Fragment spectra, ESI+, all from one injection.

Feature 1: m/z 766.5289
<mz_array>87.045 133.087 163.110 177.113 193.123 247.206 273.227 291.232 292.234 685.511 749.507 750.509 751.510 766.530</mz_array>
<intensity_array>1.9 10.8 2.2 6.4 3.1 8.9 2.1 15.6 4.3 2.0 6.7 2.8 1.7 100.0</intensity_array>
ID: Ion formula probably C39H76NO13+. It comes off at 6.4 min.
Candidates for C39H72O13 [M+NH4]+, with the chance of each: CCCCCCCCCc1ccc(OCCOCCOCCOCCOCCOCCOCCOCCOCCOCCOCCOCCO)cc1 48%; other 52%
Assigned peaks: 87.045 = C4H7O2+; 133.087 = C6H13O3+; 163.110 = C11H15O+; 177.113 = C8H17O4+; 193.123 = C12H17O2+; 247.206 = C17H27O+; 291.232 = C19H31O2+; 685.511 = C35H73O12+; 749.507 = C39H73O13+; 766.530 = C39H76NO13+ (precursor)

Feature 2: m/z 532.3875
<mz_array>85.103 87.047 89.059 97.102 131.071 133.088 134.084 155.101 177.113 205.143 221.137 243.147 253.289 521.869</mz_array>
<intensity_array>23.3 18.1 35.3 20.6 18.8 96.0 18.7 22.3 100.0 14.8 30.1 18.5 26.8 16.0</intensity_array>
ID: Fragments with one fitting formula: 97.102 C7H13+, 89.059 C4H9O2+, 85.103 C6H13+. It comes off at 8.3 min.

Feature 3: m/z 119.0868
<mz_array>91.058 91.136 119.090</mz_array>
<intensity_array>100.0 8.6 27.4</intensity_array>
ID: The ion is C9H11+. A better scan would help confirm this. It comes off at 2.1 min.

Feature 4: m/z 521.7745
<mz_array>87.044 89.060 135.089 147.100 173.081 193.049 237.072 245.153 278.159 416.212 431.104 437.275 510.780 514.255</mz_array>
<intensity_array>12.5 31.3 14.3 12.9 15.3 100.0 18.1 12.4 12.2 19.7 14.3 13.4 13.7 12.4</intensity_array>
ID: Fragments with one fitting formula: 89.060 C4H9O2+, 87.044 C4H7O2+. It comes off at 3.9 min.

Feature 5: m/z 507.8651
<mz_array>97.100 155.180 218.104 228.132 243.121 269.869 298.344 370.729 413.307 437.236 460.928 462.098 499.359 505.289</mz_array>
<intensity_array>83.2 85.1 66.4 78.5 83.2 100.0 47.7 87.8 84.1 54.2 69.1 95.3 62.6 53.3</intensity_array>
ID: Fragments with one fitting formula: 155.180 C11H23+, 97.100 C7H13+. It comes off at 8.4 min.

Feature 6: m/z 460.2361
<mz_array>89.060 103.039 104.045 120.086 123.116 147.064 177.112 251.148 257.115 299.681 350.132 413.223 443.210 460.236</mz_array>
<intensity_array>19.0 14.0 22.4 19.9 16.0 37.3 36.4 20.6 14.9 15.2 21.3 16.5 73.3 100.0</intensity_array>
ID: Mass differences fit NH3 to 443.210. Fragments with one fitting formula: 89.060 C4H9O2+. It comes off at 2.7 min.

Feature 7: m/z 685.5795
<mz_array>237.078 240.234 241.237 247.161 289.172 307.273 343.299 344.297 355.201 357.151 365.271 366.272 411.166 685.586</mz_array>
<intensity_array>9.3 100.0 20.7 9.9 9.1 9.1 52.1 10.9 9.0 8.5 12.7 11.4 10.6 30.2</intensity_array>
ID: Likely Lauramidopropyl betaine, CCCCCCCCCCCC(=O)NCCC[N+](C)(C)CC(=O)[O-] or a close isomer (C19H38N2O3, [2M+H]+). This ion alone may not settle the call. It comes off at 4.6 min.
Assigned peaks: 240.234 = C15H30NO+; 289.172 = C20H21N2+; 344.297 = C23H38NO+; 366.272 = C20H36N3O3+; 685.586 = C38H77N4O6+ (precursor)

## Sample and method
MS platform: maXis
Preparation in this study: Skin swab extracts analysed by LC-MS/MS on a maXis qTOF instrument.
This injection: run type: pooled QC
Title: skin swabs
Keywords: skin swabs, lesions
Repository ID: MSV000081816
